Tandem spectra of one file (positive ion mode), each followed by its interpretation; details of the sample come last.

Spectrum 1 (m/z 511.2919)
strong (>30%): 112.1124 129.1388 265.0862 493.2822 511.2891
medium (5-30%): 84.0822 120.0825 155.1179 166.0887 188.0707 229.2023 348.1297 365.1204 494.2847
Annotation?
Mass differences fit H2O to 493.2822. Low-mass fragments fit 129.1388 C7H17N2+, 112.1124 C7H14N+. Elutes at 43 s.

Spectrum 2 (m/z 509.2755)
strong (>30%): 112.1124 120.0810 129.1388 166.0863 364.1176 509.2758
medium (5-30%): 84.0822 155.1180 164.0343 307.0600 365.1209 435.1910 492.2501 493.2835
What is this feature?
C28H37N4O5+; most likely C28H36N4O5 as [M+H]+. No structure assigned. A better scan would help confirm this. Confidence 0.89. Elutes at 45 s.
Annotated peaks: m/z 112.1124 C7H14N+; m/z 120.0810 C8H10N+; m/z 129.1388 C7H17N2+; m/z 155.1180 C8H15N2O+; m/z 164.0343 C8H6NO3+; m/z 166.0863 C9H12NO2+; m/z 307.0600 C18H11O5+; m/z 435.1910 C25H27N2O5+ (loss of C3H10N2); m/z 492.2501 C28H34N3O5+ (loss of NH3); m/z 509.2758 precursor

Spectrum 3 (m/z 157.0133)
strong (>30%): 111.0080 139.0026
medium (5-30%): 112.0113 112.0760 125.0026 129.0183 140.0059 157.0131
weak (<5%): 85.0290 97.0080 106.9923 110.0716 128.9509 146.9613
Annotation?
Tentatively Aconitic acid, O=C(O)C=C(CC(=O)O)C(=O)O or a related isomer (C6H6O6, [M+H-H2O]+). Confidence 0.52. Elutes at 46 s.
Annotated peaks: m/z 111.0080 C5H3O3+ (loss of CH2O2); m/z 129.0183 C5H5O4+ (loss of CO); m/z 157.0131 precursor
Structure candidates, most likely first: Citric acid, O=C(O)CC(O)(CC(=O)O)C(=O)O as [M+H-2H2O]+, p=30%; Aconitic acid, O=C(O)C=C(CC(=O)O)C(=O)O as [M+H-H2O]+, p=19%; 3,4-dihydroxyhexa-2,4-dienedioic acid, O=C(O)C=C(O)C(O)=CC(=O)O as [M+H-H2O]+, p=3%; none of these, p=48%

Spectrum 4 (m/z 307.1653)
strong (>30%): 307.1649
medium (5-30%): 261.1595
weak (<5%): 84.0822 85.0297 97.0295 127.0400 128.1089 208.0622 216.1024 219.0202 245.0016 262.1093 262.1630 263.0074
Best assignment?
C16H23N2O4+; most likely C16H22N2O4 as [M+H]+. No structure assigned. A better scan would help confirm this. Confidence 0.76. Elutes at 46 s.
Annotated peaks: m/z 216.1024 C13H14NO2+ (loss of C3H9NO2); m/z 261.1595 C15H21N2O2+ (loss of CH2O2); m/z 307.1649 precursor

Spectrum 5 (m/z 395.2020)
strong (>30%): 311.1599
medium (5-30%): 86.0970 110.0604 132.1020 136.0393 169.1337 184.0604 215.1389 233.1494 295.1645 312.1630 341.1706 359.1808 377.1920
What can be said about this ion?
C16H31N2O9+; most likely C16H30N2O9 as [M+H]+. No structure assigned. Confidence 0.88. Elutes at 47 s.
Annotated peaks: m/z 86.0970 C5H12N+; m/z 110.0604 C6H8NO+; m/z 132.1020 C6H14NO2+; m/z 136.0393 C7H6NO2+; m/z 169.1337 C9H17N2O+; m/z 184.0604 C8H10NO4+; m/z 215.1389 C10H19N2O3+ (loss of C6H12O6); m/z 233.1494 C10H21N2O4+ (loss of C6H10O5); m/z 311.1599 C15H23N2O5+ (loss of CH8O4); m/z 341.1706 C16H25N2O6+ (loss of 3 H2O); m/z 359.1808 C16H27N2O7+ (loss of 2 H2O); m/z 377.1920 C16H29N2O8+ (loss of H2O)

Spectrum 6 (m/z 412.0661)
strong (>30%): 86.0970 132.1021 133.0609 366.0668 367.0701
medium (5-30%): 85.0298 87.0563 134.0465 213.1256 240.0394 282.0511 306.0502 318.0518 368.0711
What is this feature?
Low-mass fragments fit 134.0465 C5H4N5+, 132.1021 C6H14NO2+, 86.0970 C5H12N+. Possible markers: 86.0970 (leucine or isoleucine immonium). Elutes at 49 s.

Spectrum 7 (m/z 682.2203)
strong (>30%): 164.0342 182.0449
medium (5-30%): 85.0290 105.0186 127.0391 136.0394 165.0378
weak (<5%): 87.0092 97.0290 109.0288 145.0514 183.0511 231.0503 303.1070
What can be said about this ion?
Low-mass fragments fit 127.0391 C6H7O3+, 105.0186 C3H5O4+, 85.0290 C4H5O2+. Elutes at 53 s.

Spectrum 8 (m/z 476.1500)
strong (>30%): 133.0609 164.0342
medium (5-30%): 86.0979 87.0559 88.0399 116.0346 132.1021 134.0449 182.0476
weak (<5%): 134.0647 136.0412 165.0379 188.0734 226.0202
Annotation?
Tentative composition C24H28Cl2N3O3+. Confidence 0.51. Elutes at 54 s.
Annotated peaks: m/z 87.0559 C3H7N2O+; m/z 88.0399 C3H6NO2+; m/z 116.0346 C4H6NO3+; m/z 132.1021 C6H14NO2+; m/z 133.0609 C4H9N2O3+; m/z 164.0342 C8H6NO3+; m/z 182.0476 C8H9ClN3+

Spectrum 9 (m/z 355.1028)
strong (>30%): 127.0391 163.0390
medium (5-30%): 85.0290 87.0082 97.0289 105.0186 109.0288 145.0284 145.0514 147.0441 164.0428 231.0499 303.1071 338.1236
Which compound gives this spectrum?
Tentatively Chlorogenic Acid, O=C(C=Cc1ccc(O)c(O)c1)OC1CC(O)(C(=O)O)CC(O)C1O or a related isomer (C16H18O9, [M+H]+). Confidence 0.65. Elutes at 62 s.
Annotated peaks: m/z 85.0290 C4H5O2+; m/z 87.0082 C3H3O3+; m/z 97.0289 C5H5O2+; m/z 105.0186 C3H5O4+; m/z 109.0288 C6H5O2+; m/z 127.0391 C6H7O3+; m/z 145.0284 C9H5O2+; m/z 147.0441 C9H7O2+; m/z 163.0390 C9H7O3+ (loss of C7H12O6); m/z 231.0499 C9H11O7+ (loss of C7H8O2)
Structure candidates for C16H18O9 [M+H]+, most likely first: Chlorogenic Acid, O=C(C=Cc1ccc(O)c(O)c1)OC1CC(O)(C(=O)O)CC(O)C1O, p=43%; 1-Caffeoylquinic acid, O=C(C=Cc1ccc(O)c(O)c1)OC1(C(=O)O)CC(O)C(O)C(O)C1, p=22%; Cryptochlorogenic acid, O=C(C=Cc1ccc(O)c(O)c1)OC1C(O)CC(O)(C(=O)O)CC1O, p=9%; O=C(C=Cc1ccc(O)c(O)c1)C1C(O)C(O)C(O)CC1(O)C(=O)O, p=4%; O=COC1(O)CC(O)C(O)C(OC(=O)C=Cc2ccc(O)c(O)c2)C1, p=4%; none of these, p=18%

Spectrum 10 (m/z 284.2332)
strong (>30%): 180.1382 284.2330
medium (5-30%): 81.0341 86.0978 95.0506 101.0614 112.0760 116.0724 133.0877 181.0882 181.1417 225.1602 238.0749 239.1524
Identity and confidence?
Candidate ion formulas, none certain: C15H30N3O2+, score 0.08. Mass differences fit C3H9N to 225.1602. Low-mass fragments fit 112.0760 C6H10NO+, 81.0341 C5H5O+. Elutes at 64 s.

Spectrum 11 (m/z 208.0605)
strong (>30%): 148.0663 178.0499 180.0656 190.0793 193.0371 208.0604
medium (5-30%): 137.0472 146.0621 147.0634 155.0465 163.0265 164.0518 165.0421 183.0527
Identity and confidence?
Tentative composition C10H10NO4+. Confidence 0.63. Elutes at 65 s.
Annotated peaks: m/z 137.0472 C7H7NO2+•; m/z 163.0265 C8H5NO3+•; m/z 165.0421 C8H7NO3+•; m/z 178.0499 C9H8NO3+ (loss of CH2O); m/z 180.0656 C9H10NO3+ (loss of CO); m/z 183.0527 C8H9NO4+•; m/z 193.0371 C9H7NO4+•; m/z 208.0604 precursor

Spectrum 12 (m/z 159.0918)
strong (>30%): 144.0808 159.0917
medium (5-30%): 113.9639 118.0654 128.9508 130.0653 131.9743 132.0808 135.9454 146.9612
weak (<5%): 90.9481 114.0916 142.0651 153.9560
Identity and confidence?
C10H11N2+; most likely C10H10N2 as [M+H]+. No structure assigned. Elutes at 66 s.

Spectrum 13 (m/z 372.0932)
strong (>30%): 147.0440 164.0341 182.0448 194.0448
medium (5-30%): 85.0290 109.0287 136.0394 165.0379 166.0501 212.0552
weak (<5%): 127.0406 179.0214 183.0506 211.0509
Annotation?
Tentative composition C15H18NO10+. Confidence 0.51. Elutes at 66 s.
Annotated peaks: m/z 85.0290 C4H5O2+; m/z 109.0287 C6H5O2+; m/z 136.0394 C7H6NO2+; m/z 147.0440 C9H7O2+; m/z 164.0341 C8H6NO3+; m/z 166.0501 C8H8NO3+; m/z 182.0448 C8H8NO4+ (loss of C7H10O6); m/z 194.0448 C9H8NO4+ (loss of C6H10O6); m/z 212.0552 C9H10NO5+ (loss of C6H8O5)

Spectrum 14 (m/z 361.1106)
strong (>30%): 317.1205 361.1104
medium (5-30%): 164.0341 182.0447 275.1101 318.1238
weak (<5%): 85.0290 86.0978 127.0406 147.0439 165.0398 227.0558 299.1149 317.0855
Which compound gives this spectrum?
C13H22NaO10+; most likely C13H22O10 as [M+Na]+. No structure assigned. Confidence 0.79. Elutes at 66 s.
Annotated peaks: m/z 85.0290 C4H5O2+; m/z 147.0439 C9H7O2+; m/z 227.0558 C10H11O6+ (loss of C3H11NaO4); m/z 275.1101 C10H20NaO7+ (loss of C3H2O3); m/z 317.0855 C11H18NaO9+ (loss of C2H4O); m/z 317.1205 C12H22NaO8+ (loss of CO2); m/z 361.1104 precursor
Structure candidates for C13H22O10 [M+Na]+, most likely first: CC(O)C(C)OC1OC(COC(=O)CC(=O)O)C(O)C(O)C1O (in silico), p=14%; none of these, p=86%

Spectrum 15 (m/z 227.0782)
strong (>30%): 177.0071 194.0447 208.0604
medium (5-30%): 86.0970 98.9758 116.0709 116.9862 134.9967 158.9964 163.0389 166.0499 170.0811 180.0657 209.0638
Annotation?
Reads as calcium adduct ion (CaC4H17N3O5+). Confidence 0.56. Elutes at 67 s.

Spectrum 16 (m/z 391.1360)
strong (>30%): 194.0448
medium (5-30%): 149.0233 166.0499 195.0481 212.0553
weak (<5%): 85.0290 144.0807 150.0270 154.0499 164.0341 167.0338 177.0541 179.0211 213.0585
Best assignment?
Likely DIMBOA + O-Hex, COc1ccc2c(c1)OC(OC1OC(CO)C(O)C(O)C1O)C(=O)N2O or a close isomer (C15H19NO10, [M+NH4]+). Likely class: Organooxygen compounds. Confidence 0.86. Elutes at 72 s.
Annotated peaks: m/z 149.0233 C8H5O3+; m/z 166.0499 C8H8NO3+; m/z 194.0448 C9H8NO4+ (loss of C6H15NO6); m/z 212.0553 C9H10NO5+ (loss of C6H13NO5)
Structure candidates for C15H19NO10 [M+NH4]+, most likely first: DIMBOA + O-Hex, COc1ccc2c(c1)OC(OC1OC(CO)C(O)C(O)C1O)C(=O)N2O, p=86%; none of these, p=14%

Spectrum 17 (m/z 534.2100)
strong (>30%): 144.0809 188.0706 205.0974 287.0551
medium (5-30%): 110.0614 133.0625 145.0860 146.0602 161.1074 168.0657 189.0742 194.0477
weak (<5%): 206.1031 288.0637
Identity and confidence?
Low-mass fragments fit 168.0657 C8H10NO3+, 161.1074 C10H13N2+, 144.0809 C10H10N+. Elutes at 72 s.

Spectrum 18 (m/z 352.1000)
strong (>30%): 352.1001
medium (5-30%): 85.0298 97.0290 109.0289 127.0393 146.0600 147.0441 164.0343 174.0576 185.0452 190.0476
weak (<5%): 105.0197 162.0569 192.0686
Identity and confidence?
C14H19NNaO8+; most likely C14H19NO8 as [M+Na]+. No structure assigned. A better scan would help confirm this. Confidence 0.86. Elutes at 72 s.
Annotated peaks: m/z 97.0290 C5H5O2+; m/z 109.0289 C6H5O2+; m/z 127.0393 C6H7O3+; m/z 146.0600 C9H8NO+; m/z 147.0441 C9H7O2+; m/z 164.0343 C8H6NO3+ (loss of C6H13NaO5); m/z 185.0452 C8H9O5+ (loss of C6H10NNaO3); m/z 190.0476 C8H9NNaO3+ (loss of C6H10O5); m/z 352.1001 precursor
Structure candidates for C14H19NO8 [M+Na]+, most likely first: Lithospermoside, N#CC=C1C=CC(O)C(O)C1OC1OC(CO)C(O)C(O)C1O, p=10%; none of these, p=90%

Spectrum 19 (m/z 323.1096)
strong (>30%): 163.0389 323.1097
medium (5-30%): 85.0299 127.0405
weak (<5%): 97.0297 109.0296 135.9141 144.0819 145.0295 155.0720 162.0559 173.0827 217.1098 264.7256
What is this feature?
Tentatively Salidroside, OCC1OC(OCCc2ccc(O)cc2)C(O)C(O)C1O or a related isomer (C14H20O7, [M+Na]+). This ion alone may not settle the call. Confidence 0.62. Elutes at 77 s.
Annotated peaks: m/z 97.0297 C5H5O2+; m/z 109.0296 C6H5O2+; m/z 145.0295 C9H5O2+ (loss of C5H15NaO5); m/z 163.0389 C9H7O3+ (loss of C5H13NaO4); m/z 323.1097 precursor

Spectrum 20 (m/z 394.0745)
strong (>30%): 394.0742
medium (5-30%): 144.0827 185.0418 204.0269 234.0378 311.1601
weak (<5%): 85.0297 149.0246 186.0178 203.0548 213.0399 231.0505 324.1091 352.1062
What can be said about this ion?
Not annotated. Elutes at 78 s.

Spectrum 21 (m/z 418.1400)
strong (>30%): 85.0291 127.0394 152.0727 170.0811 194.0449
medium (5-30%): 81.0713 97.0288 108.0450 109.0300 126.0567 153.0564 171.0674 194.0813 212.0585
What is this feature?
Low-mass fragments fit 127.0394 C6H7O3+, 108.0450 C6H6NO+, 97.0288 C5H5O2+, 85.0291 C4H5O2+. Elutes at 79 s.

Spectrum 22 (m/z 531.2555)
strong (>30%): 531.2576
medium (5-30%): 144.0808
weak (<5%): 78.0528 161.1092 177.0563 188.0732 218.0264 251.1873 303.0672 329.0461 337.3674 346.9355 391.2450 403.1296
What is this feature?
C28H36N4NaO5+; most likely C28H36N4O5 as [M+Na]+. No structure assigned. This ion alone may not settle the call. Confidence 0.86. Elutes at 80 s.
Annotated peaks: m/z 144.0808 C10H10N+; m/z 177.0563 C11H8NNa+•; m/z 251.1873 C13H23N4O+; m/z 303.0672 C19H11O4+; m/z 531.2576 precursor

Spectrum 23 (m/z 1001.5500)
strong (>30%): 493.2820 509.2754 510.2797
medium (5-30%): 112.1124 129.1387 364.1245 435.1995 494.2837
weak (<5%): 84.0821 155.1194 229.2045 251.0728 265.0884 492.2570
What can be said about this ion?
Low-mass fragments fit 129.1387 C7H17N2+, 112.1124 C7H14N+. Elutes at 83 s.

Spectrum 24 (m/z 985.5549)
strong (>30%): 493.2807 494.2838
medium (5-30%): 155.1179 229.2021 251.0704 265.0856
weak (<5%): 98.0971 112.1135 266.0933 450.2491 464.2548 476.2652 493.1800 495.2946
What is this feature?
Tentative composition C56H73N8O8+. Confidence 0.62. Elutes at 89 s.
Annotated peaks: m/z 98.0971 C6H12N+; m/z 155.1179 C8H15N2O+; m/z 229.2021 C11H25N4O+; m/z 251.0704 C16H11O3+; m/z 464.2548 C27H34N3O4+

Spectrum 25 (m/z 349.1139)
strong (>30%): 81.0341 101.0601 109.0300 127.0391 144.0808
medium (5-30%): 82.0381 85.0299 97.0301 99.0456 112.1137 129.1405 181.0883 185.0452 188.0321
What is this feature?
Low-mass fragments fit 144.0808 C10H10N+, 127.0391 C6H7O3+, 101.0601 C5H9O2+, 81.0341 C5H5O+. Elutes at 89 s.

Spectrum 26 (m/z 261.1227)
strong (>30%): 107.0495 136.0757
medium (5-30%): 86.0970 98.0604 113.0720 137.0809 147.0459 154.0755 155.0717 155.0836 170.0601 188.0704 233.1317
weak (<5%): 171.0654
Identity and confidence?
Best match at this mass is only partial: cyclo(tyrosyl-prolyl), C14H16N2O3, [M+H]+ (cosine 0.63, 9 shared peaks). Candidate ion formulas, none certain: C14H17N2O3+, score 0.19. Mass differences fit C3H9NO2 to 170.0601. Low-mass fragments fit 136.0757 C8H10NO+, 107.0495 C7H7O+, 98.0604 C5H8NO+, 86.0970 C5H12N+. Possible markers: 136.0757 (tyrosine immonium), 86.0970 (leucine or isoleucine immonium). Elutes at 90 s.

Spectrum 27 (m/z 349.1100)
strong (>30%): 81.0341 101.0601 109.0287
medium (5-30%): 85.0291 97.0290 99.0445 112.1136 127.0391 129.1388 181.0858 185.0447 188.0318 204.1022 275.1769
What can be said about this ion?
Low-mass fragments fit 129.1388 C7H17N2+, 127.0391 C6H7O3+, 109.0287 C6H5O2+, 101.0601 C5H9O2+, 99.0445 C5H7O2+, 97.0290 C5H5O2+, 85.0291 C4H5O2+, 81.0341 C5H5O+. Elutes at 95 s.

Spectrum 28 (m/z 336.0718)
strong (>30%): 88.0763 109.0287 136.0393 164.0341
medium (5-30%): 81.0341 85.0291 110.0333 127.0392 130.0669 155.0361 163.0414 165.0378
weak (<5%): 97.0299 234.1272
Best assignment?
Low-mass fragments fit 127.0392 C6H7O3+, 109.0287 C6H5O2+, 88.0763 C4H10NO+, 85.0291 C4H5O2+, 81.0341 C5H5O+. Elutes at 95 s.

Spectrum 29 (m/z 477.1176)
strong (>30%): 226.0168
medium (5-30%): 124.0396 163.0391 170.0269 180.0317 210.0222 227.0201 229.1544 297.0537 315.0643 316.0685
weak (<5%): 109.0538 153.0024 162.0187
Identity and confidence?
C18H25N2O11S+; most likely C18H24N2O11S as [M+H]+. No structure assigned. Confidence 0.73. Elutes at 96 s.
Annotated peaks: m/z 124.0396 C6H6NO2+; m/z 163.0391 C9H7O3+; m/z 170.0269 C7H8NO2S+; m/z 210.0222 C9H8NO3S+; m/z 226.0168 C9H8NO4S+; m/z 229.1544 C11H21N2O3+; m/z 297.0537 C12H13N2O5S+ (loss of C6H12O6); m/z 315.0643 C12H15N2O6S+ (loss of C6H10O5)

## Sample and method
Species: Zea mays
Acquired on: Q-Exactive
Sample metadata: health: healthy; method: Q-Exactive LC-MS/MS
Project: 3D-Maize I
